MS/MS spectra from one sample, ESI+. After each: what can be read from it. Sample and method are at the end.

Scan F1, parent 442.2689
Top (70-100%): 442.2688 [C25H36N3O4+ (precursor)] | Mid (10-30%): 206.1172 [C12H16NO2+] 276.2084 | Low (0-10%): 107.0445 [C2H7N2O3+] 197.0825 [C10H13O4+] 205.1350 [C12H17N2O+] 220.1373 223.1422 271.0476 277.1979 327.2173 331.1578 348.9254 375.0150 382.1202 384.1114 387.3954 394.0511 399.0766 424.2695 425.2439 [C25H33N2O4+ loss of NH3] 440.2313
Interpretation: Ion formula probably C25H36N3O4+. This scan alone may not settle the call. Retention 2.6 min.

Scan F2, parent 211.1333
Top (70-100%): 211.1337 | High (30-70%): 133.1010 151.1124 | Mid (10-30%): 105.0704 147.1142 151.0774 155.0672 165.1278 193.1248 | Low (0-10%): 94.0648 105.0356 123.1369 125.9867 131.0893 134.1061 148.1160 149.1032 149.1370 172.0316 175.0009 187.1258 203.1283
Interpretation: [M+H]+ of C12H18O3; a weak lead is Jasmonic acid, CCC=CCC1C(=O)CCC1CC(=O)O or something close to it. Retention 2.3 min.

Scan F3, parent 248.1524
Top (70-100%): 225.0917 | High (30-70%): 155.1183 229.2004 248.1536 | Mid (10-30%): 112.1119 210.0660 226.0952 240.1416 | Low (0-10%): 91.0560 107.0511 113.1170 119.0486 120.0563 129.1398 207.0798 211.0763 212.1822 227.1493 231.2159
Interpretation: Fragments with one fitting formula: 129.1398 C7H17N2+, 112.1119 C7H14N+. Retention 2.3 min.

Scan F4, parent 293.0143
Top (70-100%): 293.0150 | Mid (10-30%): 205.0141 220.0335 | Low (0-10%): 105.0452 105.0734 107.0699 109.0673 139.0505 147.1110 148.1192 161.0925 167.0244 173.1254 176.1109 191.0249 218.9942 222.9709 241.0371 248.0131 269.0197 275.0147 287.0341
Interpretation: Ion formula probably C9H10N4NaO2S2+. This scan alone may not settle the call. Retention 2.2 min.

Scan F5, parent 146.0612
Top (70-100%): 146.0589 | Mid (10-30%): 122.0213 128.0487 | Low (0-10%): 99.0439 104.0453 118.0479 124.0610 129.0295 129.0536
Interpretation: The ion is C9H8NO+. May be an in-source fragment. Retention 2.1 min.

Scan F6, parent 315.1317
Top (70-100%): 149.0606 [C9H9O2+] | Mid (10-30%): 105.0324 150.0645
Interpretation: Likely formula C15H20N2O4 ([M+Na]+, ion C15H20N2NaO4+). This ion alone may not settle the call. Retention 1.7 min.

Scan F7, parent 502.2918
Top (70-100%): 236.1286 [C13H18NO3+] 502.2870 [C27H40N3O6+ (precursor)] | High (30-70%): 137.0607 [C8H9O2+] | Mid (10-30%): 236.1562 237.1335 250.1457 [C14H20NO3+] 267.1749 [C19H23O+] 327.1171 487.7629 | Low (0-10%): 131.1180 [C6H15N2O+] 137.0257 152.0776 154.9448 175.1199 248.1272 [C14H18NO3+] 254.1587 [C10H24NO6+] 277.0927 283.8663 286.1415 365.9987 427.2943 [C26H39N2O3+ loss of CHNO3] 454.6705
Interpretation: Ion formula probably C27H40N3O6+. This scan alone may not settle the call. Retention 2.7 min.

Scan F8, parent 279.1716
Top (70-100%): 120.0809 [C8H10N+] | High (30-70%): 86.0959 [C5H12N+] | Mid (10-30%): 120.0544 121.0842 279.1691 [C15H23N2O3+ (precursor)] | Low (0-10%): 123.0806 [C8H11O+] 130.0328 131.0627 132.1008 [C6H14NO2+] 137.0579 153.1619 162.0549 [C9H8NO2+] 168.1038 178.0340 203.1038 212.9984 213.0907 217.0345 218.0117 223.0116 234.1625 271.1658
Interpretation: Likely formula C15H22N2O3 ([M+H]+, ion C15H23N2O3+). Retention 2.5 min.

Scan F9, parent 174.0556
Top (70-100%): 146.0606 [C9H8NO+ loss of CO] | Mid (10-30%): 128.0499 [C9H6N+ loss of CH2O2] 132.0484 150.0144 | Low (0-10%): 93.0682 122.0208 129.0576 147.0518 147.0717 148.1867 152.0629 152.9735 154.0311
Interpretation: Ion formula probably C10H8NO2+. This scan alone may not settle the call. Retention 2.1 min.
Candidates, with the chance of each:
- (2-oxo-2,3-dihydro-1H-indol-3-yl)acetic acid, O=C(O)CC1C(O)=Nc2ccccc21 as [M+H-H2O]+, p=7%
- N-Phenylmaleimide, O=C1C=CC(=O)N1c1ccccc1 as [M+H]+, p=3%
- other, p=90%

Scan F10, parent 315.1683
Top (70-100%): 149.0594 [C9H9O2+] | Mid (10-30%): 105.0331 [C7H5O+] 315.1675 [C18H23N2O3+ (precursor)] | Low (0-10%): 150.0652
Interpretation: Ion formula probably C18H23N2O3+. This scan alone may not settle the call. Retention 2.5 min.

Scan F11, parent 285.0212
Top (70-100%): 156.0113 [C6H6NO2S+] | High (30-70%): 285.0206 [C10H10ClN4O2S+ (precursor)] | Mid (10-30%): 92.0508 [C6H6N+] 157.0136 | Low (0-10%): 108.0427 158.0084 237.8462 251.1639
Interpretation: [M+H]+ of C10H9ClN4O2S; best candidate, uncertain: Sulfaclozine, Nc1ccc(S(=O)(=O)Nc2cncc(Cl)n2)cc1. Likely class: Benzene and substituted derivatives. This scan alone may not settle the call. Retention 2.5 min.
Candidates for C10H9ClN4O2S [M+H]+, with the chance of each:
- Sulfaclozine, Nc1ccc(S(=O)(=O)Nc2cncc(Cl)n2)cc1, p=54%
- Sulfachloropyridazine, Nc1ccc(S(=O)(=O)Nc2ccc(Cl)nn2)cc1, p=31%
- other, p=15%

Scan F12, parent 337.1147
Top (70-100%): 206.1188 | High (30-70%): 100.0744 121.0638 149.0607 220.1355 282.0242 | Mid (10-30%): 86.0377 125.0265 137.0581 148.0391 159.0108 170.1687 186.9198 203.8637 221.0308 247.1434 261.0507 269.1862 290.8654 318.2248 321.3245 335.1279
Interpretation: Candidate ion formulas, none certain: C14H17N4O6+, score 0.08. Retention 1.7 min.

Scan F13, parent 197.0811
Top (70-100%): 179.0708 [C10H11O3+ loss of H2O] | High (30-70%): 137.0610 [C8H9O2+ loss of C2H4O2] 151.0763 [C9H11O2+ loss of CH2O2] | Mid (10-30%): 126.0922 127.1002 168.1045 180.0710 195.1170 197.0797 [C10H13O4+ (precursor)] | Low (0-10%): 118.0379 119.0493 [C8H7O+ loss of C2H6O3] 121.0613 132.0817 136.0481 138.0559 160.0711 167.1319 173.0656 178.0587 178.0889 178.1706 181.1025
Interpretation: Likely formula C10H12O4 ([M+H]+, ion C10H13O4+). Retention 2.6 min.
Candidates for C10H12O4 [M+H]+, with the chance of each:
- Xanthoxylin, COc1cc(O)c(C(C)=O)c(OC)c1, p=20%
- 6-[(E)-3-hydroxyprop-1-enyl]-4-methoxy-5-methylpyran-2-one, COc1cc(=O)oc(C=CCO)c1C, p=6%
- other, p=74%

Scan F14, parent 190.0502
Top (70-100%): 162.0558 [C9H8NO2+ loss of CO] | Mid (10-30%): 144.0458 [C9H6NO+ loss of CH2O2] 163.0588 190.0493 [C10H8NO3+ (precursor)] | Low (0-10%): 92.0488 [C6H6N+ loss of C4H2O3] 97.0873 97.9907 134.0561 134.0770 137.9501 139.9833 143.9981 148.0389 [C8H6NO2+ loss of C2H2O] 167.9723
Interpretation: Likely formula C10H7NO3 ([M+H]+, ion C10H8NO3+). This scan alone may not settle the call. Retention 1.5 min.
Candidates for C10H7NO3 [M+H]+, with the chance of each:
- Kynurenic acid, O=C(O)c1cc(=O)c2ccccc2[nH]1, p=12%
- other, p=88%

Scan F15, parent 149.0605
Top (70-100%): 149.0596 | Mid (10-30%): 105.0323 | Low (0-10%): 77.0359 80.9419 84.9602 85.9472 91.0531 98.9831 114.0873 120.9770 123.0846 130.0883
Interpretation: Likely formula C9H8O2 ([M+H]+, ion C9H9O2+). Retention 1.6 min.

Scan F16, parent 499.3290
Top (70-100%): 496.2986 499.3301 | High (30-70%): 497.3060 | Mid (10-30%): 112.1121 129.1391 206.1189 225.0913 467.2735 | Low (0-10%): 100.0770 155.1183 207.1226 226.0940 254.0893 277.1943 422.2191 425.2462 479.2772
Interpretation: Ion formula probably C28H43N4O4+. This scan alone may not settle the call. Retention 2.4 min.

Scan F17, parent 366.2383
Top (70-100%): 366.2415 [C19H32N3O4+ (precursor)] | High (30-70%): 137.0602 [C8H9O2+] 236.1287 [C13H18NO3+] | Mid (10-30%): 219.1519 | Low (0-10%): 113.9644 129.1101 136.0511 [C6H6N3O+] 160.1253 170.1610 177.0205 188.1772 188.9182 199.0730 [C8H11N2O4+] 237.1375 [C16H17N2+] 240.0950 247.1497 274.9431 285.1144 303.1849 304.0586 306.0784 314.0470
Interpretation: Likely formula C19H31N3O4 ([M+H]+, ion C19H32N3O4+). Likely class: Phenols. This scan alone may not settle the call. Retention 1.8 min.
Candidates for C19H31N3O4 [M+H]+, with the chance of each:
- COc1cc(CCC(=O)NCCCNCCCCNC(C)=O)ccc1O (in silico), p=18%
- other, p=82%

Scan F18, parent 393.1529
Top (70-100%): 393.1531 [C16H21N6O6+ (precursor)] | High (30-70%): 216.0891 [C10H10N5O+] 240.0891 [C12H10N5O+] 300.1130 | Mid (10-30%): 217.0864 230.1025 246.1016 375.1377 | Low (0-10%): 188.0657 [C6H10N3O4+] 214.0866 [C13H12NO2+] 225.0569 248.8838 256.1054 268.0790 298.0359 310.8911 311.0312 347.0881 357.0620 358.0612 369.0256 373.0009
Interpretation: Ion formula probably C16H21N6O6+. This scan alone may not settle the call. Retention 2.3 min.
Candidates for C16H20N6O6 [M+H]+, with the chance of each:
- COC(=O)NC(C(=O)OC)C(O)Cc1c(C)nc2n(C)c3nc[nH]c3c(=O)n12, p=27%
- other, p=73%

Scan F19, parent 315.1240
Top (70-100%): 149.0591 [C9H9O2+ from *CCOC(=O)c1ccccc1] | Mid (10-30%): 105.0376 150.0636
Interpretation: [M+H]+ of C18H18O5, probably Diethylene glycol dibenzoate, O=C(OCCOCCOC(=O)c1ccccc1)c1ccccc1. This scan alone may not settle the call. Retention 2.7 min.
Candidates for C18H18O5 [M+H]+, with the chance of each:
- Diethylene glycol dibenzoate, O=C(OCCOCCOC(=O)c1ccccc1)c1ccccc1, p=86%
- other, p=14%

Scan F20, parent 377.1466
Top (70-100%): 377.1474 [C17H21N4O6+ (precursor)] | High (30-70%): 243.0882 | Mid (10-30%): 99.0446 [C5H7O2+] 137.0617 150.0634 233.0720 [C15H9N2O+] 304.6707 | Low (0-10%): 121.0651 [C8H9O+] 149.0558 [C4H9N2O4+] 153.0533 159.1115 193.0859 [C11H13O3+] 199.0700 [C8H11N2O4+] 217.0399 244.0952 247.0091 273.1375 289.9196 325.0512 338.8956 345.0414 375.2504
Interpretation: [M+H]+ of C17H20N4O6; best candidate, uncertain: Riboflavin, Cc1cc2nc3c(=O)[nH]c(=O)nc-3n(CC(O)C(O)C(O)CO)c2cc1C. Retention 2.3 min.
Candidates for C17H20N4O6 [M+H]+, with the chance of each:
- Riboflavin, Cc1cc2nc3c(=O)[nH]c(=O)nc-3n(CC(O)C(O)C(O)CO)c2cc1C, p=56%
- Cc1ccc2c(nc3c(=O)[nH]c(=O)nc-3n2CC(O)C(O)C(O)CO)c1C, p=7%
- other, p=37%

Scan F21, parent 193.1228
Top (70-100%): 133.1007 [C10H13+ loss of C2H4O2] | High (30-70%): 193.1233 [C12H17O2+ (precursor)] | Mid (10-30%): 146.0600 147.1163 [C11H15+ loss of CH2O2] | Low (0-10%): 91.0557 103.0573 120.0798 151.1128 [C10H15O+ loss of C2H2O] 157.0054 174.0558 175.1103
Interpretation: Likely formula C12H16O2 ([M+H]+, ion C12H17O2+). Retention 2.3 min.
Candidates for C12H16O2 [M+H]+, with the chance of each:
- 8-tricyclo[5.2.1.02,6]dec-4-enyl acetate, CC(=O)OC1CC2CC1C1C=CCC21, p=21%
- CC(=O)OC1CC2CC1C1CC=CC21, p=7%
- CC(=O)OC(C)C#CC1=CCCCC1, p=3%
- other, p=69%

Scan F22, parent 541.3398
Top (70-100%): 541.3391 [C30H45N4O5+ (precursor)] | Mid (10-30%): 171.1483 [C9H19N2O+] 206.1165 | Low (0-10%): 99.0936 100.0742 172.1518 205.1343 [C12H17N2O+] 207.1226 211.0856 [C13H11N2O+] 220.1326 [C13H18NO2+] 225.0054 277.1912 [C16H25N2O2+] 287.9456 337.0833 373.8997 393.2856 [C21H37N4O3+] 425.2419 [C25H33N2O4+] 474.2981 [C26H40N3O5+ loss of C4H5N] 479.4738 499.0160 499.2178 539.2697
Interpretation: Ion formula probably C30H45N4O5+. This scan alone may not settle the call. Retention 2.7 min.

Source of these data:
Source: Homo sapiens
Instrument: impact
Run details: material: feces; clinical group: healthy; time: day 12; extract: ethanol-water (9:1); method: C18 reverse phase, ESI positive, Maxis Impact HD
Title: Malawi Legume Study
Tags: Stool, metabolomics
Accession: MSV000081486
